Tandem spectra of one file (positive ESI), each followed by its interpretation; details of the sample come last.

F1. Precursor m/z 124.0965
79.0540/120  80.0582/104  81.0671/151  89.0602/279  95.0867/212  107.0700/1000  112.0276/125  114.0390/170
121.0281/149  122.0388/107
Best ion formula, uncertain: C4H14NO3+. Elutes at 34 s.
Annotated peaks: m/z 107.0700 C4H11O3+ loss of NH3; m/z 89.0602 C4H9O2+ loss of H2O + NH3

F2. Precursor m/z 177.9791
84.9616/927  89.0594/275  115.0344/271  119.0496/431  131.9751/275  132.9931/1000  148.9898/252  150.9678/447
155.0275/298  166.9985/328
Mass differences fit HCN to 150.9678. No confident formula. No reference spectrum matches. Elutes at 32 s.

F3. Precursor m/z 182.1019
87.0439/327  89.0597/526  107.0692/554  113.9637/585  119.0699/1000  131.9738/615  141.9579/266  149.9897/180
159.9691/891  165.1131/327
Best ion formula, uncertain: C6H16NO5+. A better scan would help confirm this. Some main peaks are unassigned, so the spectrum may be mixed. Elutes at 38 s.

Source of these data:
MS platform: maXis
Run type: blank
Data set: AMG 500 09202016
Keywords: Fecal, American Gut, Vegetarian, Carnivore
